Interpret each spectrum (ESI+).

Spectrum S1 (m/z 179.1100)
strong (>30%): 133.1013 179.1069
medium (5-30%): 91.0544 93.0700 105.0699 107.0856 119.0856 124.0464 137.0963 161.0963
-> Formula: undetermined. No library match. RT = 316 s

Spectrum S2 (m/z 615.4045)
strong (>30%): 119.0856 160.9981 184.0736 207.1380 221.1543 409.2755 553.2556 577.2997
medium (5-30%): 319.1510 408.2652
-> Fragments with one fitting formula: 119.0856 C9H11+. Formula: undetermined. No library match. RT = 554 s

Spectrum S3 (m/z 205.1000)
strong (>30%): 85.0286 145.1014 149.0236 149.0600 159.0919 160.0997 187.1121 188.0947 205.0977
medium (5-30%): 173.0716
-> Fragments with one fitting formula: 85.0286 C4H5O2+. Formula: undetermined. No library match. RT = 478 s

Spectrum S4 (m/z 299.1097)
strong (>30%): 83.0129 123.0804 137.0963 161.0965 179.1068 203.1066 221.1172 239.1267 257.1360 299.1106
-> Likely formula C12H20O7 ([M+Na]+, ion C12H20NaO7+). This ion alone may not settle the call. RT = 384 s.
Peaks: 83.0129: C4H3O2+; 123.0804: C8H11O+; 137.0963: C9H13O+; 161.0965: C11H13O+; 179.1068: C11H15O2+; 299.1106: C12H20NaO7+ (precursor)

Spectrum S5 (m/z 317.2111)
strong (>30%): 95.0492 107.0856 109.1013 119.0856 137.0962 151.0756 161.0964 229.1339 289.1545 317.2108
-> Likely formula C20H28O3 ([M+H]+, ion C20H29O3+). RT = 440 s.
Structure candidates for C20H28O3 [M+H]+, most likely first: hydroxyretinoate, CC(C=CC1=C(C)C(O)CCC1(C)C)=CC=CC(C)=CC(=O)O 0.09; CC(C=CC1=C(C)C(=O)C(O)CC1(C)C)=CC=CC(C)=CCO 0.07; CC(C=CC=C(C)C=CC(=O)C1(C)CC(O)CC1(C)C)=CC=O 0.05; CC(C=CC=C(C)C=CC12OC1(C)CC(O)CC2(C)C)=CC=O (in silico) 0.03; none of these 0.76
Peaks: 95.0492: C6H7O+; 107.0856: C8H11+; 109.1013: C8H13+; 119.0856: C9H11+; 137.0962: C9H13O+; 151.0756: C9H11O2+; 161.0964: C11H13O+; 317.2108: C20H29O3+ (precursor)

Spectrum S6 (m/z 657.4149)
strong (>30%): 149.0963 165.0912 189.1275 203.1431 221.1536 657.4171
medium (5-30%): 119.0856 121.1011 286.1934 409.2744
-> Best ion formula, uncertain: C42H57O6+. RT = 584 s.
Peaks: 119.0856: C9H11+; 121.1011: C9H13+; 149.0963: C10H13O+; 165.0912: C10H13O2+; 189.1275: C13H17O+; 203.1431: C14H19O+; 221.1536: C14H21O2+; 286.1934: C19H26O2+•; 409.2744: C27H37O3+; 657.4171: C42H57O6+ (precursor)

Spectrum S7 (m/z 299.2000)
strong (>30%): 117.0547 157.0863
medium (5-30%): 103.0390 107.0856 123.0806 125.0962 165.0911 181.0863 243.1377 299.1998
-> Best ion formula, uncertain: C20H27O2+. A better scan would help confirm this. Some main peaks are unassigned, so the spectrum may be mixed. RT = 407 s

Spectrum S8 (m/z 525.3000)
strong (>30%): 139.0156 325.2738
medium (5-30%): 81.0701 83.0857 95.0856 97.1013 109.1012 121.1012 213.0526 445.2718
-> Fragments with one fitting formula: 121.1012 C9H13+, 109.1012 C8H13+, 97.1013 C7H13+, 95.0856 C7H11+, 83.0857 C6H11+, 81.0701 C6H9+. Formula: undetermined. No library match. RT = 606 s

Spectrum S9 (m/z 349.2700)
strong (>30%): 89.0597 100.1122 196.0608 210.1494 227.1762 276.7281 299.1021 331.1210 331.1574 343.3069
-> Fragments with one fitting formula: 100.1122 C6H14N+, 89.0597 C4H9O2+. Formula: undetermined. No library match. RT = 281 s

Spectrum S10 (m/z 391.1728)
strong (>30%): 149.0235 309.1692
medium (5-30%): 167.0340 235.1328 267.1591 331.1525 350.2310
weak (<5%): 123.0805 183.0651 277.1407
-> Candidate ion formulas, none certain: C19H28NaO7+ (93% of fragment height). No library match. RT = 535 s

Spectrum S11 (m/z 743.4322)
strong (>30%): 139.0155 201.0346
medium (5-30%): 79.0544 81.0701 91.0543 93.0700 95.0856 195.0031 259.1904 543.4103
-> Fragments with one fitting formula: 95.0856 C7H11+, 93.0700 C7H9+, 91.0543 C7H7+, 81.0701 C6H9+, 79.0544 C6H7+. Formula: undetermined. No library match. RT = 628 s

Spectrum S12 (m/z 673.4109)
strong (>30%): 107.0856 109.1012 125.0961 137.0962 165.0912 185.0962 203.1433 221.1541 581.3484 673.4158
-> Fragments with one fitting formula: 165.0912 C10H13O2+, 137.0962 C9H13O+, 125.0961 C8H13O+, 109.1012 C8H13+, 107.0856 C8H11+. Candidate ion formulas, none certain: C42H57O7+ (100% of fragment height). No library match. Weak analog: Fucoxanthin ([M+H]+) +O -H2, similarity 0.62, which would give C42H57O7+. RT = 611 s

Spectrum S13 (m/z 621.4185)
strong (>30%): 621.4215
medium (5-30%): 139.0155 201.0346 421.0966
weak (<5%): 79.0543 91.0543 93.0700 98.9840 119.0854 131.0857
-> [M+Na]+ of C30H62O11; probably PPG (10), CC(O)COC(C)COC(C)COC(C)COC(C)COC(C)COC(C)COC(C)COC(C)COC(C)CO or a near isomer. This ion alone may not settle the call. RT = 550 s.
Peaks: 79.0543: C6H7+; 91.0543: C7H7+; 93.0700: C7H9+; 119.0854: C9H11+; 131.0857: C10H11+; 621.4215: C30H62NaO11+ (precursor)

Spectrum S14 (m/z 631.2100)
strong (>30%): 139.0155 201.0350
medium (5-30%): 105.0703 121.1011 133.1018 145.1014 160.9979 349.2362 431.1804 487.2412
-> Fragments with one fitting formula: 145.1014 C11H13+, 133.1018 C10H13+, 121.1011 C9H13+, 105.0703 C8H9+. Formula: undetermined. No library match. RT = 529 s

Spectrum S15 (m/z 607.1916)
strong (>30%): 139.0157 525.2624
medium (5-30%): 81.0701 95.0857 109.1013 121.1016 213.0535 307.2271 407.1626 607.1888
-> Fragments with one fitting formula: 121.1016 C9H13+, 109.1013 C8H13+, 95.0857 C7H11+, 81.0701 C6H9+. Formula: undetermined. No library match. RT = 491 s

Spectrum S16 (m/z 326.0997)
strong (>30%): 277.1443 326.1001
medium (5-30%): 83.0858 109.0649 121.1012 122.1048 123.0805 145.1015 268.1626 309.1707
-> Fragments with one fitting formula: 145.1015 C11H13+, 123.0805 C8H11O+, 121.1012 C9H13+, 109.0649 C7H9O+, 83.0858 C6H11+. Formula: undetermined. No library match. RT = 521 s

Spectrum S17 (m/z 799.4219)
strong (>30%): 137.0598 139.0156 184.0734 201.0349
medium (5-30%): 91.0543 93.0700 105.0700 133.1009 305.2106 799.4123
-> Fragments with one fitting formula: 133.1009 C10H13+, 105.0700 C8H9+, 93.0700 C7H9+, 91.0543 C7H7+. Formula: undetermined. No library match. RT = 612 s

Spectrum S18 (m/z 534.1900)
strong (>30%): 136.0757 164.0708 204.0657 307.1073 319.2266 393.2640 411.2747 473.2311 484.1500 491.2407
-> Fragments with one fitting formula: 136.0757 C8H10NO+. Formula: undetermined. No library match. RT = 359 s

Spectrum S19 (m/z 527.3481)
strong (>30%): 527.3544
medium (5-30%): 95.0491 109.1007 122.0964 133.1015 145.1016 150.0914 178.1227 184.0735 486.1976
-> Fragments with one fitting formula: 150.0914 C9H12NO+, 145.1016 C11H13+, 133.1015 C10H13+, 122.0964 C8H12N+, 95.0491 C6H7O+. Formula: undetermined. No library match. RT = 426 s

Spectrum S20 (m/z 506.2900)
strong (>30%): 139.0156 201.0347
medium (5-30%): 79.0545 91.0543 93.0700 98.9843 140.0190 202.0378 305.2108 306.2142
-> Fragments with one fitting formula: 93.0700 C7H9+, 91.0543 C7H7+, 79.0545 C6H7+. Formula: undetermined. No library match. RT = 512 s

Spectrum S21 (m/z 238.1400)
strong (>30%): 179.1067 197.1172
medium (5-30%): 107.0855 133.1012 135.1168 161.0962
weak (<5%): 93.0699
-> Formula: undetermined. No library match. RT = 271 s

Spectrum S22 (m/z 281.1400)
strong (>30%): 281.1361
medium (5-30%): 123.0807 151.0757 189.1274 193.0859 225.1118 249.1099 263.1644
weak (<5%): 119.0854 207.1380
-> Fragments with one fitting formula: 151.0757 C9H11O2+, 123.0807 C8H11O+, 119.0854 C9H11+. Formula: undetermined. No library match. RT = 449 s

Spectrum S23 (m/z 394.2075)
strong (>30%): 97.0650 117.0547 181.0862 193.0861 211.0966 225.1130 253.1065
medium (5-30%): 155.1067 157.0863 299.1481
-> Best ion formula, uncertain: C17H32NO9+. This ion alone may not settle the call. RT = 408 s.
Peaks: 97.0650: C6H9O+; 117.0547: C5H9O3+; 155.1067: C9H15O2+; 157.0863: C8H13O3+; 181.0862: C10H13O3+; 193.0861: C11H13O3+; 211.0966: C11H15O4+

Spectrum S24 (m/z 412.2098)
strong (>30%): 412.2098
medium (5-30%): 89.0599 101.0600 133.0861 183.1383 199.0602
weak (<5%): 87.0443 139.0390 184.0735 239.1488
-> Fragments with one fitting formula: 139.0390 C7H7O3+, 133.0861 C6H13O3+, 101.0600 C5H9O2+, 89.0599 C4H9O2+, 87.0443 C4H7O2+. Candidate ion formulas, none certain: C17H35NO8P+ (100% of fragment height). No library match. RT = 441 s

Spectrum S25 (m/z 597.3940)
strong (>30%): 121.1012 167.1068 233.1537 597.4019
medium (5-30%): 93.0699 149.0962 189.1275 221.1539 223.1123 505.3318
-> Best ion formula, uncertain: C40H53O4+. Likely class: Prenol lipids. RT = 619 s.
Peaks: 93.0699: C7H9+; 121.1012: C9H13+; 149.0962: C10H13O+; 167.1068: C10H15O2+; 189.1275: C13H17O+; 221.1539: C14H21O2+; 223.1123: C16H15O+; 233.1537: C15H21O2+; 505.3318: C33H45O4+

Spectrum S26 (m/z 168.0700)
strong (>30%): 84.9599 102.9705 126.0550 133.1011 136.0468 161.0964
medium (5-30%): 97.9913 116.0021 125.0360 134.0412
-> Fragments with one fitting formula: 133.1011 C10H13+. Formula: undetermined. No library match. RT = 296 s

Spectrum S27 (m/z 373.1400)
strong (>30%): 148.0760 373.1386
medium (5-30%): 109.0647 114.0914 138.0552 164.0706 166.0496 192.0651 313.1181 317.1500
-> Best ion formula, uncertain: C19H21N2O6+. RT = 291 s.
Peaks: 109.0647: C7H9O+; 114.0914: C6H12NO+; 138.0552: C7H8NO2+; 148.0760: C9H10NO+; 164.0706: C9H10NO2+; 166.0496: C8H8NO3+; 192.0651: C10H10NO3+; 313.1181: C17H17N2O4+; 317.1500: C17H21N2O4+; 373.1386: C19H21N2O6+ (precursor)

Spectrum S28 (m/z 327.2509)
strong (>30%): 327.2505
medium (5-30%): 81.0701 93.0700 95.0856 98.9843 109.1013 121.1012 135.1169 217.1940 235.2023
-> Fragments with one fitting formula: 121.1012 C9H13+, 109.1013 C8H13+, 95.0856 C7H11+, 93.0700 C7H9+, 81.0701 C6H9+. Candidate ion formulas, none certain: C17H36NaO4+ (82% of fragment height). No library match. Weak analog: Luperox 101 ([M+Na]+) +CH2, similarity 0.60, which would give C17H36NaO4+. RT = 570 s

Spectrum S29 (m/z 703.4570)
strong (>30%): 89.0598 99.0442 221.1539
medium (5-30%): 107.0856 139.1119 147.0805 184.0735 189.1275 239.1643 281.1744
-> Candidate ion formulas, none certain: C44H63O7+ (93% of fragment height). Top candidate: [M+H]+ of C44H62O7. If C44H63O7+: fragment formulas: 281.1744 C16H25O4+, 239.1643 C14H23O3+, 221.1539 C14H21O2+, 189.1275 C13H17O+, 147.0805 C10H11O+, 139.1119 C9H15O+, 107.0856 C8H11+, 99.0442 C5H7O2+. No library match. RT = 595 s

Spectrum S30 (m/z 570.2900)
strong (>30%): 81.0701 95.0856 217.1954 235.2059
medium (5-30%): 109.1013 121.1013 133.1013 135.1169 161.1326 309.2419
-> Fragments with one fitting formula: 161.1326 C12H17+, 135.1169 C10H15+, 133.1013 C10H13+, 121.1013 C9H13+, 109.1013 C8H13+, 95.0856 C7H11+, 81.0701 C6H9+. Candidate ion formulas, none certain: C28H44NO11+ (100% of fragment height). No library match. RT = 575 s

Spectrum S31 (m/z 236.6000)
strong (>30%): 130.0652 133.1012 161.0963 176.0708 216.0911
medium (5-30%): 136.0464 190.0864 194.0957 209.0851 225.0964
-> Formula: undetermined. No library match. RT = 272 s

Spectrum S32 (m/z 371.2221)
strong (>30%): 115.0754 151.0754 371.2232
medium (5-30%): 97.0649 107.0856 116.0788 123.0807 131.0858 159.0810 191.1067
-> Best ion formula, uncertain: C23H31O4+. RT = 423 s.
Peaks: 97.0649: C6H9O+; 107.0856: C8H11+; 115.0754: C6H11O2+; 123.0807: C8H11O+; 131.0858: C10H11+; 151.0754: C9H11O2+; 159.0810: C11H11O+; 191.1067: C12H15O2+; 371.2232: C23H31O4+ (precursor)

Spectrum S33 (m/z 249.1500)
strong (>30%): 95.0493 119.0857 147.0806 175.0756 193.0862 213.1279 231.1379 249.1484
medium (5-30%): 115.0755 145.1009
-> Precursor loses 2 H2O to 213.1279. Fragments with one fitting formula: 145.1009 C11H13+, 119.0857 C9H11+, 115.0755 C6H11O2+, 95.0493 C6H7O+. Formula: undetermined. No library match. RT = 348 s

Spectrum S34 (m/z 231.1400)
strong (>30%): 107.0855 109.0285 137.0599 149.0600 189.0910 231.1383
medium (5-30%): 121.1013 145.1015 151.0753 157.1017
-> Fragments with one fitting formula: 157.1017 C12H13+, 145.1015 C11H13+, 137.0599 C8H9O2+, 121.1013 C9H13+, 109.0285 C6H5O2+. Formula: undetermined. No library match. RT = 528 s

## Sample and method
Organism or sample type: Pseudo-nitzschia hasleana
Mass spectrometer: Q-Exactive
Extract: unfiltered
Material: culture dissolved organic matter
Data set: Pseudonitzschia Metabolomes
